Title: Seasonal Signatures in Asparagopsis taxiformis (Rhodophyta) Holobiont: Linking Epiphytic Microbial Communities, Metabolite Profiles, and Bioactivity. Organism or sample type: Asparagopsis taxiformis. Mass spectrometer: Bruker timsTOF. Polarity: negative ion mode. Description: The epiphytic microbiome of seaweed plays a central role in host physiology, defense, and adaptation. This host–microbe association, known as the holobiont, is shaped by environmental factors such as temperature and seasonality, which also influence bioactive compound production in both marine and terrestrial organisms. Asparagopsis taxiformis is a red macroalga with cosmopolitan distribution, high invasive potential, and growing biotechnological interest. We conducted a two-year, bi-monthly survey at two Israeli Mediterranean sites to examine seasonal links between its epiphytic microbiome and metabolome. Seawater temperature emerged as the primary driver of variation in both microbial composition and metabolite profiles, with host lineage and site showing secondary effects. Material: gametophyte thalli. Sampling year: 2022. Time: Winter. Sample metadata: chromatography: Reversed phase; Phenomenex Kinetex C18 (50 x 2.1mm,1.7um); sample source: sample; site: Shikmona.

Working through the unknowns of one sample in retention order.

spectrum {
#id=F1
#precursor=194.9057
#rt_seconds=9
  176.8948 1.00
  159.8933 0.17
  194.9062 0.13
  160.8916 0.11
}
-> Likely inorganic or metal-containing ion. Estimated probability 0.80.

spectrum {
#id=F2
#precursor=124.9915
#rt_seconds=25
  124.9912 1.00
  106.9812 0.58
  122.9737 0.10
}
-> Ion C2H5O4S-, likely [M-H]- of C2H6O4S; structure open. Estimated probability 0.98.
Structure candidates for C2H6O4S [M-H]-, most likely first: Isethionic acid, O=S(=O)(O)CCO, p=0.50; 1-hydroxyethane-1-sulfonic acid, CC(O)S(=O)(=O)O, p=0.05; something else, p=0.45

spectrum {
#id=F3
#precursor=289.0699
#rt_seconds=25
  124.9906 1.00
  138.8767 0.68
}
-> The ion is C9H18ClO8-. Another ion of the same compound would help confirm this. Much of the strong signal is not assigned to this ion.

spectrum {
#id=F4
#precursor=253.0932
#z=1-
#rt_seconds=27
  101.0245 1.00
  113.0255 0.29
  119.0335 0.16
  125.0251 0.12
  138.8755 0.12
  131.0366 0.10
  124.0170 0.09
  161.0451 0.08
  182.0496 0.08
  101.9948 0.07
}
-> Ion C9H17O8-, likely [M-H]- of C9H18O8; structure open. A better scan would help confirm this. Estimated probability 0.79.
Structure candidates for C9H18O8 [M-H]-, most likely first: OCC(O)COC1OC(CO)C(O)C(O)C1O, p=0.35; 2-(alpha-galactosyl)glycerol, OCC(CO)OC1OC(CO)C(O)C(O)C1O, p=0.18; 3-(2,3-dihydroxypropoxy)-6-(hydroxymethyl)oxane-2,4,5-triol, OCC(O)COC1C(O)OC(CO)C(O)C1O, p=0.03; 1-O-glyceryl beta-galactofuranoside, OCC(O)COC1OC(C(O)CO)C(O)C1O, p=0.03; something else, p=0.41

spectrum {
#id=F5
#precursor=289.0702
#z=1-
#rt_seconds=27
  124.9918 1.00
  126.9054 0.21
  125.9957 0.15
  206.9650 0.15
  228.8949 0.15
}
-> Tentative composition C9H18ClO8-. Another ion of the same compound would help confirm this. Much of the strong signal is not assigned to this ion.

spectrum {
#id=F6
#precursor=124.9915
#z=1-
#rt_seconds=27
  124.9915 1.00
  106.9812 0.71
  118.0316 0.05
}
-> Ion C2H5O4S-, likely [M-H]- of C2H6O4S; structure open. A better scan would help confirm this. Estimated probability 0.72.
Structure candidates for C2H6O4S [M-H]-, most likely first: Isethionic acid, O=S(=O)(O)CCO, p=0.19; 1-sulfanylethane-1,1,2,2-tetrol, OC(O)C(O)(O)S, p=0.05; something else, p=0.76

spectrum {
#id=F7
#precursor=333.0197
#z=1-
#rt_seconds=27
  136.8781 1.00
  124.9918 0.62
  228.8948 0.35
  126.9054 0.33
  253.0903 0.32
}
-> Tentative composition C9H18BrO8-. A better scan would help confirm this. Much of the strong signal is not assigned to this ion.

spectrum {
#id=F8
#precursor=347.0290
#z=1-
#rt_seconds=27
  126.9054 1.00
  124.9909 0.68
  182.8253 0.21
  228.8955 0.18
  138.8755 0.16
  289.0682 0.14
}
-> Likely inorganic or metal-containing ion. Estimated probability 0.80.

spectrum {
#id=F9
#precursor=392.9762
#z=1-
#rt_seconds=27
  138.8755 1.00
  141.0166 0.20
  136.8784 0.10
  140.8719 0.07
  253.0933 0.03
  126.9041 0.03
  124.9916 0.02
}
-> Likely inorganic or metal-containing ion. Estimated probability 0.80.

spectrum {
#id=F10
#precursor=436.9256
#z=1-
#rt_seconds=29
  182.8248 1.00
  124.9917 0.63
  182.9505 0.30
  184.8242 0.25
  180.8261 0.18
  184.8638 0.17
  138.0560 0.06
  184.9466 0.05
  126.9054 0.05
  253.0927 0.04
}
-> Likely inorganic or metal-containing ion. Estimated probability 0.80.

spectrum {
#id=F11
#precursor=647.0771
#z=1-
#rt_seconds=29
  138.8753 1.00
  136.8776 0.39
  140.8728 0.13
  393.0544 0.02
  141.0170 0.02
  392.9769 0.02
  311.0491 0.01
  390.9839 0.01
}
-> Likely inorganic or metal-containing ion. Estimated probability 0.80.

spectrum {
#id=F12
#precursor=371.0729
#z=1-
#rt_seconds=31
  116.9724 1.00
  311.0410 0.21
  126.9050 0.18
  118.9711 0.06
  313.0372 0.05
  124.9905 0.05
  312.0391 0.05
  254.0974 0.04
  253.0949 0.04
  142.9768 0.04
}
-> Likely inorganic or metal-containing ion. Estimated probability 0.80.

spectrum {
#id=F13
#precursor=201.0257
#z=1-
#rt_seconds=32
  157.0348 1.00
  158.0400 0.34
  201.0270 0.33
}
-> Tentative composition C5H5N4O5-. A better scan would help confirm this.

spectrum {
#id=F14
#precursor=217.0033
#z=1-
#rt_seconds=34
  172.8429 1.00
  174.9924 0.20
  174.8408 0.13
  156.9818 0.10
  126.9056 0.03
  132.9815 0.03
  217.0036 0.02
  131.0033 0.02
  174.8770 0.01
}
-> Likely inorganic or metal-containing ion. Estimated probability 0.80.

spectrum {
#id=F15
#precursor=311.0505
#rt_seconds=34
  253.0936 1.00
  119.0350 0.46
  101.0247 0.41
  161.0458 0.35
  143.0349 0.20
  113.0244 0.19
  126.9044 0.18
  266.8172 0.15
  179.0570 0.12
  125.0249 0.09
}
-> Unassigned.

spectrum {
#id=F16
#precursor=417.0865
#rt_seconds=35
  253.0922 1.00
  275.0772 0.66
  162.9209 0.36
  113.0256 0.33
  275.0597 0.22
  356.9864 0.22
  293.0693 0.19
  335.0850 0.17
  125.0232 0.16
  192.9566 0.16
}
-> Likely inorganic or metal-containing ion. A better scan would help confirm this. Estimated probability 0.78.

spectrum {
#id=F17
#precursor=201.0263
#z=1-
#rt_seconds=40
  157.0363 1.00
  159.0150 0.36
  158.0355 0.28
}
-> Tentative composition C5H5N4O5-. A better scan would help confirm this. Estimated probability 0.78.

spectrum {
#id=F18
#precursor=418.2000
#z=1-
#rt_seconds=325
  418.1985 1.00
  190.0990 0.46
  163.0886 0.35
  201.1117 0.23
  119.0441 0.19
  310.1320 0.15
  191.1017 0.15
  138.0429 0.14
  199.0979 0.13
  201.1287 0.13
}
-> Tentative composition C22H24N7O2-. A better scan would help confirm this. Estimated probability 0.83.
Structure candidates for C22H25N7O2 [M-H]-, most likely first: Cn1cc(-c2[nH]c3cc(NC(=O)C(N)C4CCCCC4)cc4c3c2C=NNC4=O)cn1, p=0.24; Cc1n[nH]c(C)c1Cc1c(C(=O)N2CCC(c3ccnc4ccnn34)CC2)noc1C, p=0.03; something else, p=0.73

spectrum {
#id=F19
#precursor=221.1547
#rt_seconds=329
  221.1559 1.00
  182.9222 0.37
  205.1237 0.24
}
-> The ion is C14H21O2-. A better scan would help confirm this.

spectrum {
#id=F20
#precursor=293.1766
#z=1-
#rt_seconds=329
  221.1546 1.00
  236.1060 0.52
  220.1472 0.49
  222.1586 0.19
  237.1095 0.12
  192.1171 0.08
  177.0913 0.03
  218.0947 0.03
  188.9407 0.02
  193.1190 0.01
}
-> [M-H]- of C17H26O4; a weak lead is CC(C)(C)C1=CC(O)(CCC(=O)O)C=C(C(C)(C)C)C1=O or something close to it. Estimated probability 0.51.
Structure candidates for C17H26O4 [M-H]-, most likely first: CC(C)(C)C1=CC(O)(CCC(=O)O)C=C(C(C)(C)C)C1=O, p=0.44; 2-(3,5-ditert-butyl-4-hydroxyphenoxy)propanoic acid, CC(Oc1cc(C(C)(C)C)c(O)c(C(C)(C)C)c1)C(=O)O, p=0.10; something else, p=0.46

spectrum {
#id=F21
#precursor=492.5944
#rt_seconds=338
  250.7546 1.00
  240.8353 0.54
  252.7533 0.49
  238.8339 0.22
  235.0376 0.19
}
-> Likely inorganic or metal-containing ion. Estimated probability 0.80.

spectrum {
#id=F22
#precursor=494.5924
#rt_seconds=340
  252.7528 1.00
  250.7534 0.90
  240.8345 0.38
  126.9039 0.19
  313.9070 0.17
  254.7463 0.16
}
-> Likely inorganic or metal-containing ion. Estimated probability 0.80.

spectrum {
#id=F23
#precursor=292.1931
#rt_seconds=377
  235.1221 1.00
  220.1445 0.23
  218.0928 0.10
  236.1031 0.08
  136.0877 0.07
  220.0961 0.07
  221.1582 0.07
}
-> Ranked ion formulas (unconfirmed): C17H26NO3- 0.28.

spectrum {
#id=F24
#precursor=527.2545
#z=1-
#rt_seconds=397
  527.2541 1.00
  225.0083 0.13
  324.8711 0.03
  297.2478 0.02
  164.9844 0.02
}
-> Likely the lipid SQMG 14:0 (C23H44O11S, [M-H]-). Estimated probability 0.89.

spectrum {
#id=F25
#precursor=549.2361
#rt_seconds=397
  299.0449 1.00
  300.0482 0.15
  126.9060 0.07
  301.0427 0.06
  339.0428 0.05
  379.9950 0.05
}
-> Likely the lipid SQMG 14:0 (C23H44O11S, [M+Na-2H]-). Another ion of the same compound would help confirm this. Estimated probability 0.83.

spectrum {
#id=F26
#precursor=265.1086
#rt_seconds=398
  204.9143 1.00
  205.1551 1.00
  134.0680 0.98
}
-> The ion is C14H17O5-. Much of the strong signal is not assigned to this ion.

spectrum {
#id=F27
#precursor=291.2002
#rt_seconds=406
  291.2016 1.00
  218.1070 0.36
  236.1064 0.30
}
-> Tentative composition C15H31O3S-. Another ion of the same compound would help confirm this.

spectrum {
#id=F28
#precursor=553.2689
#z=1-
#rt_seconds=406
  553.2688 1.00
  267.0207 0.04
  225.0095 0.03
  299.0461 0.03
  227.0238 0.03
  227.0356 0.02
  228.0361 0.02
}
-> The ion is C25H45O11S-. A better scan would help confirm this.

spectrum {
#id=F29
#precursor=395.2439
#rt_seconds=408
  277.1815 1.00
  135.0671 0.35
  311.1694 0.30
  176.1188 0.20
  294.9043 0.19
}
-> [M-H]- of C22H36O6, probably CC(C)(C)c1cc(CCC(=O)OCC(CO)(CO)CO)cc(C(C)(C)C)c1O. Estimated probability 0.71.
Structure candidates for C22H36O6 [M-H]-, most likely first: CC(C)(C)c1cc(CCC(=O)OCC(CO)(CO)CO)cc(C(C)(C)C)c1O, p=0.71; CC(C)(C)C(c1ccccc1)C(O)(C(=O)OCC(CO)(CO)CO)C(C)(C)C, p=0.04; something else, p=0.25

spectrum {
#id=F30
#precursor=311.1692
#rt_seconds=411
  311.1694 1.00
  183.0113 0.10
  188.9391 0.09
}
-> Ion C17H27O3S-, likely [M-H]- of C17H28O3S; structure open. Likely class: Benzene and substituted derivatives. Estimated probability 0.85.
Structure candidates for C17H28O3S [M-H]-, most likely first: 4-undecan-3-ylbenzenesulfonic acid, CCCCCCCCC(CC)c1ccc(S(=O)(=O)O)cc1, p=0.14; 4-undecylbenzenesulfonic acid, CCCCCCCCCCCc1ccc(S(=O)(=O)O)cc1, p=0.11; C11-LAS, CCCCCCC(CCCC)c1ccc(S(=O)(=O)O)cc1, p=0.06; 4-undecan-6-ylbenzenesulfonic acid, CCCCCC(CCCCC)c1ccc(S(=O)(=O)O)cc1, p=0.04; 4-undecan-4-ylbenzenesulfonic acid, CCCCCCCC(CCC)c1ccc(S(=O)(=O)O)cc1 (in silico), p=0.03; something else, p=0.62

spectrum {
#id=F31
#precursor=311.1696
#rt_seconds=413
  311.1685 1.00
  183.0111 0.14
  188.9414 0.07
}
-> The ion is C17H27O3S-. A better scan would help confirm this.

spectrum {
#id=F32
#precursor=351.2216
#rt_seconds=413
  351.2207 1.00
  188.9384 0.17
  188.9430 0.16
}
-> Tentative composition C17H35O5S-. A better scan would help confirm this.

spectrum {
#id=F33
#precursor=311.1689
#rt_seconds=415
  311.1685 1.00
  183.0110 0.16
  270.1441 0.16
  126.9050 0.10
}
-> The ion is C17H27O3S-. A better scan would help confirm this.

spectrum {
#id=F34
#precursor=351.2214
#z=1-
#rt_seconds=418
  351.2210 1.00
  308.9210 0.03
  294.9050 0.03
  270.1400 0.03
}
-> The ion is C17H35O5S-. A better scan would help confirm this.
